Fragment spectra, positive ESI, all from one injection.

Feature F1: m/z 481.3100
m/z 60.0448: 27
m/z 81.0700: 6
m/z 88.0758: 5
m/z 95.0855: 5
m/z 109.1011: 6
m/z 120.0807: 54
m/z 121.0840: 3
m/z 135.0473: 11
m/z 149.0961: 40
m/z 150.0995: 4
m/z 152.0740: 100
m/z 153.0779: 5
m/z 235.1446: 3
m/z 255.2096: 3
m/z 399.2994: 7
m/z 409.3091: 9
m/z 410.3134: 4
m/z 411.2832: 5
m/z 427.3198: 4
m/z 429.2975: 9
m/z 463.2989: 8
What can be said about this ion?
Fragments with one fitting formula: 120.0807 C8H10N+, 109.1011 C8H13+, 95.0855 C7H11+, 88.0758 C4H10NO+, 81.0700 C6H9+, 60.0448 C2H6NO+. Commonly read as 120.0807 (phenylalanine immonium), though other structures fit. No confident formula. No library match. Retention time: 5.0 min.

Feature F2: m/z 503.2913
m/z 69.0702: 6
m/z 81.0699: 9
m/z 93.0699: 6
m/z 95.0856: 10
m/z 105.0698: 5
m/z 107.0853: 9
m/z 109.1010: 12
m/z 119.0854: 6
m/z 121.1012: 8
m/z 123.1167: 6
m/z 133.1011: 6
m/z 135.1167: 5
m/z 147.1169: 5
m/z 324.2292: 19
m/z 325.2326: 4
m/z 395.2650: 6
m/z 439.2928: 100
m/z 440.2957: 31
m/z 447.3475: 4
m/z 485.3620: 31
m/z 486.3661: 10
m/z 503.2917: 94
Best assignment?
Fragments with one fitting formula: 147.1169 C11H15+, 133.1011 C10H13+, 123.1167 C9H15+, 121.1012 C9H13+, 119.0854 C9H11+, 109.1010 C8H13+, 107.0853 C8H11+, 95.0856 C7H11+, 93.0699 C7H9+, 81.0699 C6H9+, 69.0702 C5H9+. No confident formula. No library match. Retention time: 5.0 min.

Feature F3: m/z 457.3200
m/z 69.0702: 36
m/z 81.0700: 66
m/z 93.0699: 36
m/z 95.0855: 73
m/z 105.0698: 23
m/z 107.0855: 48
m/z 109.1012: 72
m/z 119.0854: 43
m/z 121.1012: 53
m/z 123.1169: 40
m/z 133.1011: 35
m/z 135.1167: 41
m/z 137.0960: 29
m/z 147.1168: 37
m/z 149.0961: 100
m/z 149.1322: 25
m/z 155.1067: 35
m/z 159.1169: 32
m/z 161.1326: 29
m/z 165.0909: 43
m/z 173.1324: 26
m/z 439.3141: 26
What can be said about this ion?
Fragments with one fitting formula: 173.1324 C13H17+, 161.1326 C12H17+, 159.1169 C12H15+, 149.1322 C11H17+, 147.1168 C11H15+, 135.1167 C10H15+, 133.1011 C10H13+, 123.1169 C9H15+, 121.1012 C9H13+, 119.0854 C9H11+, 109.1012 C8H13+, 107.0855 C8H11+, 105.0698 C8H9+, 95.0855 C7H11+, 93.0699 C7H9+, 81.0700 C6H9+, 69.0702 C5H9+. No confident formula. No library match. Retention time: 5.1 min.

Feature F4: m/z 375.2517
m/z 81.0700: 22 C6H9+
m/z 95.0856: 18 C7H11+
m/z 107.0856: 9 C8H11+
m/z 109.1013: 17 C8H13+
m/z 119.0855: 8 C9H11+
m/z 121.1012: 14 C9H13+
m/z 135.1167: 10 C10H15+
m/z 147.1171: 10 C11H15+
m/z 149.0962: 100 C10H13O+
m/z 149.1323: 8 C11H17+
m/z 151.0755: 66 C9H11O2+
m/z 161.1326: 11 C12H17+
m/z 177.0911: 40 C11H13O2+
m/z 185.0961: 10 C13H13O+
m/z 189.0913: 11 C12H13O2+
m/z 189.1277: 15 C13H17O+
m/z 191.1066: 37 C12H15O2+
m/z 205.1224: 17 C13H17O2+
m/z 278.2475: 56
m/z 356.2671: 12
m/z 357.2788: 25
m/z 375.2507: 10 precursor
Which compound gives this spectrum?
Best ion formula, uncertain: C23H35O4+. Retention time: 5.1 min.

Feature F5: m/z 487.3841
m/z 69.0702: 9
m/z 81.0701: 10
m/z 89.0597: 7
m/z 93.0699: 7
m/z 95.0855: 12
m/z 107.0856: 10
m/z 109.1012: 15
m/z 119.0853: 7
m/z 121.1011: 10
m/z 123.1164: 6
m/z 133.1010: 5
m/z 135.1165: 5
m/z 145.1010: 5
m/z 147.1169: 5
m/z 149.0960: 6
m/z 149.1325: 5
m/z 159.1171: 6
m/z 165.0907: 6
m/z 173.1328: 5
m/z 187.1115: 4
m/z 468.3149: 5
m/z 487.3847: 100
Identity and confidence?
Fragments with one fitting formula: 173.1328 C13H17+, 159.1171 C12H15+, 149.1325 C11H17+, 147.1169 C11H15+, 145.1010 C11H13+, 135.1165 C10H15+, 133.1010 C10H13+, 123.1164 C9H15+, 121.1011 C9H13+, 119.0853 C9H11+, 109.1012 C8H13+, 107.0856 C8H11+, 95.0855 C7H11+, 93.0699 C7H9+, 89.0597 C4H9O2+, 81.0701 C6H9+, 69.0702 C5H9+. Commonly read as 89.0597 (polyethylene glycol unit), though other structures fit. No confident formula. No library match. Retention time: 5.2 min.

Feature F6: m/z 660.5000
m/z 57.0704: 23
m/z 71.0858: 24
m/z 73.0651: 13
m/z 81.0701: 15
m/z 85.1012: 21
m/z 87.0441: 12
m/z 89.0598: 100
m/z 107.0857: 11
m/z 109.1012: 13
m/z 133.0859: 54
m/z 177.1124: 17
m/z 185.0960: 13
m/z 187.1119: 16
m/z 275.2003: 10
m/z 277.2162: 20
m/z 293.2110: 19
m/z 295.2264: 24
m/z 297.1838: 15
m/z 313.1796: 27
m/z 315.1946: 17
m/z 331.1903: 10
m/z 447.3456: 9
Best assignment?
Fragments with one fitting formula: 109.1012 C8H13+, 107.0857 C8H11+, 89.0598 C4H9O2+, 87.0441 C4H7O2+, 85.1012 C6H13+, 81.0701 C6H9+, 73.0651 C4H9O+, 71.0858 C5H11+, 57.0704 C4H9+. Commonly read as 89.0598 (polyethylene glycol unit), though other structures fit. No confident formula. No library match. Retention time: 5.2 min.

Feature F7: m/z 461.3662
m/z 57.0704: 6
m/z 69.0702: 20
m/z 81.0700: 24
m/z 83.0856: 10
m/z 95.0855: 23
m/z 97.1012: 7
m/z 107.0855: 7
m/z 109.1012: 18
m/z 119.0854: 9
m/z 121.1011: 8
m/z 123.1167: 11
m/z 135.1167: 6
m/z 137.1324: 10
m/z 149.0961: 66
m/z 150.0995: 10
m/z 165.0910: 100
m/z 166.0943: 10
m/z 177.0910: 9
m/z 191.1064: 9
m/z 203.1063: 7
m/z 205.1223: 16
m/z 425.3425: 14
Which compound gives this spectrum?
Fragments with one fitting formula: 137.1324 C10H17+, 135.1167 C10H15+, 123.1167 C9H15+, 121.1011 C9H13+, 119.0854 C9H11+, 109.1012 C8H13+, 107.0855 C8H11+, 97.1012 C7H13+, 95.0855 C7H11+, 83.0856 C6H11+, 81.0700 C6H9+, 69.0702 C5H9+, 57.0704 C4H9+. Tentative formulas, best first: C26H53O4S+ (score 0.40, explains 92%). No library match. Retention time: 5.3 min.

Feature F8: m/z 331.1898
m/z 58.0656: 28
m/z 67.0546: 13 C5H7+
m/z 69.0701: 11 C5H9+
m/z 81.0700: 26 C6H9+
m/z 91.0542: 83 C7H7+
m/z 93.0699: 13 C7H9+
m/z 95.0856: 24 C7H11+
m/z 107.0855: 17 C8H11+
m/z 109.1012: 18 C8H13+
m/z 113.0597: 14 C6H9O2+
m/z 121.1011: 15 C9H13+
m/z 123.1170: 12 C9H15+
m/z 124.0870: 10
m/z 135.1169: 12 C10H15+
m/z 147.1168: 10 C11H15+
m/z 149.0598: 21 C9H9O2+
m/z 149.1324: 14 C11H17+
m/z 203.1065: 38 C13H15O2+
m/z 207.1235: 16
m/z 240.2686: 50
m/z 267.1746: 12 C19H23O+
m/z 331.1897: 100 precursor
Which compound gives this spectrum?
C20H27O4+; most likely C20H26O4 as [M+H]+. No structure assigned. Retention time: 5.3 min.

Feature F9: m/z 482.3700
m/z 89.0584: 7
m/z 133.0860: 5 C6H13O3+
m/z 227.2006: 100 C14H27O2+
m/z 228.2040: 15
Which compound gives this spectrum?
C24H52NO8+; most likely C24H48O8 as [M+NH4]+. No structure assigned. A better scan would help confirm this. Retention time: 5.4 min.
Chance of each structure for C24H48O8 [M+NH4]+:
CCCCCCCCCCCC(=O)OCCOCCOCCOCCOCCOCCO, p=38%
other, p=62%

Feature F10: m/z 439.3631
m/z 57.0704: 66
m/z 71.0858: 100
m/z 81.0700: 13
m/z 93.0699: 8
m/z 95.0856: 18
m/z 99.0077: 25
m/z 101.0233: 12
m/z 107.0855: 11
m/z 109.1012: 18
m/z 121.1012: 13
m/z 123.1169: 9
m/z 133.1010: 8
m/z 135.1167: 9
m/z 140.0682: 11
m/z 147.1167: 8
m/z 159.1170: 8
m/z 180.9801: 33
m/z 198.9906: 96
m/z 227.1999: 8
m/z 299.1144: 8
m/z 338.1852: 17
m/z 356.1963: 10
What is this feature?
Fragments with one fitting formula: 159.1170 C12H15+, 147.1167 C11H15+, 135.1167 C10H15+, 133.1010 C10H13+, 123.1169 C9H15+, 121.1012 C9H13+, 109.1012 C8H13+, 107.0855 C8H11+, 101.0233 C4H5O3+, 99.0077 C4H3O3+, 95.0856 C7H11+, 93.0699 C7H9+, 81.0700 C6H9+, 71.0858 C5H11+, 57.0704 C4H9+. No confident formula. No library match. Retention time: 5.4 min.

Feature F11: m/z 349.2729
m/z 69.0702: 4 C5H9+
m/z 71.0858: 3 C5H11+
m/z 81.0701: 5 C6H9+
m/z 83.0857: 2
m/z 93.0699: 2
m/z 95.0856: 4 C7H11+
m/z 107.0855: 3 C8H11+
m/z 109.0648: 4 C7H9O+
m/z 109.1012: 2
m/z 121.1011: 3
m/z 123.0804: 21 C8H11O+
m/z 149.1325: 2
m/z 179.1430: 73 C12H19O+
m/z 180.1464: 9
m/z 293.2106: 14 C18H29O3+
m/z 294.2134: 3
m/z 331.2627: 6 C22H35O2+
m/z 349.2738: 100 precursor
Best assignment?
[M+H]+ of C22H36O3; a weak lead is 12,15-Epoxy-13,14-dimethyleicosa-10,12,14-trienoic acid, CCCCCc1oc(C=CCCCCCCCCC(=O)O)c(C)c1C or something close to it. Retention time: 5.4 min.
Chance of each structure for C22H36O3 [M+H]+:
12,15-Epoxy-13,14-dimethyleicosa-10,12,14-trienoic acid, CCCCCc1oc(C=CCCCCCCCCC(=O)O)c(C)c1C, p=53%
other, p=47%

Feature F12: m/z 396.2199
m/z 57.0710: 5
m/z 69.0702: 5 C5H9+
m/z 71.0865: 4 C5H11+
m/z 81.0700: 5 C6H9+
m/z 83.0857: 4
m/z 86.0965: 26 C5H12N+
m/z 95.0855: 7 C7H11+
m/z 107.0855: 4 C8H11+
m/z 109.1012: 5 C8H13+
m/z 119.0855: 4
m/z 121.1010: 4
m/z 132.1019: 21 C6H14NO2+
m/z 145.1010: 4
m/z 173.0963: 5 C12H13O+
m/z 285.1845: 8 C19H25O2+
m/z 335.1663: 27 C19H27O3S+
m/z 336.1678: 6
m/z 337.1819: 100 C19H29O3S+
m/z 338.1854: 26
m/z 355.1930: 53 C19H31O4S+
m/z 356.1961: 12
m/z 378.2089: 7 C21H32NO3S+
What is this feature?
Best ion formula, uncertain: C21H34NO4S+. A better scan would help confirm this. Retention time: 5.4 min.

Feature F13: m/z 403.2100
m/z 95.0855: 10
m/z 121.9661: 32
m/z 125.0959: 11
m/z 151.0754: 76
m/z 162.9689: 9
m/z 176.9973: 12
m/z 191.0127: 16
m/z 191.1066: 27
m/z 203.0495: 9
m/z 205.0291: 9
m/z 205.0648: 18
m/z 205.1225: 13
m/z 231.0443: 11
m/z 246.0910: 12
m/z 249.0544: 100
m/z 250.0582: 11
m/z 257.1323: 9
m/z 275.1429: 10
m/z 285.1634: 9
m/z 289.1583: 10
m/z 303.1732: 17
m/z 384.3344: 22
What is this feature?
Likely metal adduct ion. Retention time: 5.4 min.

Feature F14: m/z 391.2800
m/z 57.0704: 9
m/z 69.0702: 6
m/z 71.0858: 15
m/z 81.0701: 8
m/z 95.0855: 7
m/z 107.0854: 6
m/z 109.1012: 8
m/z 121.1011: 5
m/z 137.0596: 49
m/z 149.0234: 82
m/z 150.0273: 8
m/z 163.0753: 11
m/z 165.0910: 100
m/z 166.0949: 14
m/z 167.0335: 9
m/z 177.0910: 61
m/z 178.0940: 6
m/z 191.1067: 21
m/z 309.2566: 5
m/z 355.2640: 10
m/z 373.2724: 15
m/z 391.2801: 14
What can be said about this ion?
Fragments with one fitting formula: 121.1011 C9H13+, 109.1012 C8H13+, 107.0854 C8H11+, 95.0855 C7H11+, 81.0701 C6H9+, 71.0858 C5H11+, 69.0702 C5H9+, 57.0704 C4H9+. No confident formula. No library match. Retention time: 5.4 min.

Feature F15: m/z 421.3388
m/z 57.0704: 5 C4H9+
m/z 71.0858: 6 C5H11+
m/z 81.0701: 7 C6H9+
m/z 85.1012: 3 C6H13+
m/z 89.0599: 4
m/z 95.0856: 7 C7H11+
m/z 107.0854: 6 C8H11+
m/z 109.1012: 7 C8H13+
m/z 119.0857: 3 C9H11+
m/z 121.1009: 4 C9H13+
m/z 123.1166: 4 C9H15+
m/z 129.0185: 3
m/z 133.1013: 4 C10H13+
m/z 135.1168: 3 C10H15+
m/z 147.1166: 4 C11H15+
m/z 149.0233: 4
m/z 149.1326: 3 C11H17+
m/z 159.1168: 3 C12H15+
m/z 243.1379: 3
m/z 261.1481: 14
m/z 387.2887: 3
m/z 421.3399: 100 precursor
What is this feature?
C23H46N2NaO3+; most likely C23H46N2O3 as [M+Na]+. No structure assigned. Another ion of the same compound would help confirm this. Retention time: 5.5 min.

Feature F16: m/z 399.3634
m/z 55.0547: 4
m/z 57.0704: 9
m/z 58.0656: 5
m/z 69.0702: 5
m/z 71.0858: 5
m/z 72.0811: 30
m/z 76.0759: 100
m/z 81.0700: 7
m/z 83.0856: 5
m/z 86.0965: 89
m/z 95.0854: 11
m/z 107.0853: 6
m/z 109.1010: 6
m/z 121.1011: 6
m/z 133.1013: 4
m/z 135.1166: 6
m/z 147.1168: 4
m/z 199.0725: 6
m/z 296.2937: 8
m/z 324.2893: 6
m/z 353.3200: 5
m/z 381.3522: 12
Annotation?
Mass differences fit H2O to 381.3522. Fragments with one fitting formula: 135.1166 C10H15+, 121.1011 C9H13+, 109.1010 C8H13+, 107.0853 C8H11+, 95.0854 C7H11+, 86.0965 C5H12N+, 83.0856 C6H11+, 81.0700 C6H9+, 76.0759 C3H10NO+, 72.0811 C4H10N+, 69.0702 C5H9+, 58.0656 C3H8N+, 57.0704 C4H9+. Commonly read as 86.0965 (leucine or isoleucine immonium), though other structures fit. No confident formula. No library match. Retention time: 5.5 min.

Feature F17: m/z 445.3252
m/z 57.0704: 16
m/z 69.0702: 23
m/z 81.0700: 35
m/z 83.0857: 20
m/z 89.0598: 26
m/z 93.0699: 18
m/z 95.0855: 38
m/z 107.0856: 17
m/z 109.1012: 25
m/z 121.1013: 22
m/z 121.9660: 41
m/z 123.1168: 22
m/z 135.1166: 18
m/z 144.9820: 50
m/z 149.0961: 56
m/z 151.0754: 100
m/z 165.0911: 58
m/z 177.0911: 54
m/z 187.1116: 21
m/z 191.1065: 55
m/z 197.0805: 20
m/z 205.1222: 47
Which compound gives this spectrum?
Fragments with one fitting formula: 135.1166 C10H15+, 123.1168 C9H15+, 121.1013 C9H13+, 109.1012 C8H13+, 107.0856 C8H11+, 95.0855 C7H11+, 93.0699 C7H9+, 89.0598 C4H9O2+, 83.0857 C6H11+, 81.0700 C6H9+, 69.0702 C5H9+, 57.0704 C4H9+. Commonly read as 89.0598 (polyethylene glycol unit), though other structures fit. Tentative formulas, best first: C23H45N2O6+ (score 0.10, explains 89%). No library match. Retention time: 5.6 min.

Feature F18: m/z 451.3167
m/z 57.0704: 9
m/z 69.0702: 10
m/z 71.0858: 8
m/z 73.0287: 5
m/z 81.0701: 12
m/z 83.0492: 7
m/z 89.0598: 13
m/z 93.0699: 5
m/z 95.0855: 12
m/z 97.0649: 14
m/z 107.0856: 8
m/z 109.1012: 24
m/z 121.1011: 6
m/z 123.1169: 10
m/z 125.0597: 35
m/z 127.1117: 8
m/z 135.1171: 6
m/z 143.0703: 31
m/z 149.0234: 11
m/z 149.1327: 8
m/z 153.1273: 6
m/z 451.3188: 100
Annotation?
Fragments with one fitting formula: 149.1327 C11H17+, 135.1171 C10H15+, 123.1169 C9H15+, 121.1011 C9H13+, 109.1012 C8H13+, 107.0856 C8H11+, 95.0855 C7H11+, 93.0699 C7H9+, 89.0598 C4H9O2+, 81.0701 C6H9+, 73.0287 C3H5O2+, 71.0858 C5H11+, 69.0702 C5H9+, 57.0704 C4H9+. Commonly read as 89.0598 (polyethylene glycol unit), though other structures fit. Tentative formulas, best first: C25H43N2O5+ (score 0.47, explains 100%); C23H48O6P+ (score 0.16, explains 100%). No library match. Retention time: 5.6 min.

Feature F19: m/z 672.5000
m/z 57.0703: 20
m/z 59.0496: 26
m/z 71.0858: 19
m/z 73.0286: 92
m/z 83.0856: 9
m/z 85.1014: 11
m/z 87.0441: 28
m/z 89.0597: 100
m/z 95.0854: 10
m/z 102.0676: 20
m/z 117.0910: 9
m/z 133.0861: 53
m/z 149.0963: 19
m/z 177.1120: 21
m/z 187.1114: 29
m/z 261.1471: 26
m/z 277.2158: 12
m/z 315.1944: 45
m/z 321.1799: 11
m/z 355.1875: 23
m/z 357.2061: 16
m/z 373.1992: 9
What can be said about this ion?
Fragments with one fitting formula: 95.0854 C7H11+, 89.0597 C4H9O2+, 87.0441 C4H7O2+, 85.1014 C6H13+, 83.0856 C6H11+, 73.0286 C3H5O2+, 71.0858 C5H11+, 59.0496 C3H7O+, 57.0703 C4H9+. Commonly read as 89.0597 (polyethylene glycol unit), though other structures fit. No confident formula. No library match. Retention time: 5.6 min.

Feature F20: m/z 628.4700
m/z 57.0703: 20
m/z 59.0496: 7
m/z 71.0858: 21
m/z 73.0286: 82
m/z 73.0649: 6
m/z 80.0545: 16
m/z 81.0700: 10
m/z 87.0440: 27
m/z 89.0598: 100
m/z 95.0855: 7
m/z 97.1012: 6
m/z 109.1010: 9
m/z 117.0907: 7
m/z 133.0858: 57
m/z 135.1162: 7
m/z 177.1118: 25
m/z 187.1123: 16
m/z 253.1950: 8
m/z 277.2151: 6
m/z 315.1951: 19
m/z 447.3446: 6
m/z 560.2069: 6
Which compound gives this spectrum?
Fragments with one fitting formula: 135.1162 C10H15+, 109.1010 C8H13+, 97.1012 C7H13+, 95.0855 C7H11+, 89.0598 C4H9O2+, 87.0440 C4H7O2+, 81.0700 C6H9+, 73.0286 C3H5O2+, 71.0858 C5H11+, 59.0496 C3H7O+, 57.0703 C4H9+. Commonly read as 89.0598 (polyethylene glycol unit), though other structures fit. No confident formula. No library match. Retention time: 5.6 min.

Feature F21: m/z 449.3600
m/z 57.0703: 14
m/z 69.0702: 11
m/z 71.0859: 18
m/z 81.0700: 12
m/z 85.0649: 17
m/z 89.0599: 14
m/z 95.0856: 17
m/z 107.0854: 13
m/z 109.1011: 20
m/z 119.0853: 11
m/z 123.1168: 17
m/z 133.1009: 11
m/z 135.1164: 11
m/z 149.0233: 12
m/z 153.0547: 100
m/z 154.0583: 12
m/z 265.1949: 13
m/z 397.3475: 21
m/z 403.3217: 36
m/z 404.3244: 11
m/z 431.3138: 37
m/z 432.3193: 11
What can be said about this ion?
Fragments with one fitting formula: 135.1164 C10H15+, 133.1009 C10H13+, 123.1168 C9H15+, 119.0853 C9H11+, 109.1011 C8H13+, 107.0854 C8H11+, 95.0856 C7H11+, 89.0599 C4H9O2+, 81.0700 C6H9+, 71.0859 C5H11+, 69.0702 C5H9+, 57.0703 C4H9+. No confident formula. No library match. Retention time: 5.7 min.

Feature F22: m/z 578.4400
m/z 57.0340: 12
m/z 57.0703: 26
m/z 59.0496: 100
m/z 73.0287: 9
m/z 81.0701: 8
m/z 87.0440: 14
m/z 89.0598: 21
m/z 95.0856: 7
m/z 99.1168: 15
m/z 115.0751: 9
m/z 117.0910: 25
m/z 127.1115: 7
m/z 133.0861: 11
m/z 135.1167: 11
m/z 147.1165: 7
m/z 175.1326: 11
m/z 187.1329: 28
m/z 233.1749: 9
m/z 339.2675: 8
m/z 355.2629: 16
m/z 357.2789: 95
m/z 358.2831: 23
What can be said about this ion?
Fragments with one fitting formula: 147.1165 C11H15+, 135.1167 C10H15+, 99.1168 C7H15+, 95.0856 C7H11+, 89.0598 C4H9O2+, 87.0440 C4H7O2+, 81.0701 C6H9+, 73.0287 C3H5O2+, 59.0496 C3H7O+, 57.0703 C4H9+, 57.0340 C3H5O+. Commonly read as 89.0598 (polyethylene glycol unit), though other structures fit. No confident formula. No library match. Retention time: 5.7 min.

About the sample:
Organism: Rattus norvegicus
Acquired on: Q Exactive
Material: feces
Title: ONR RatStudy
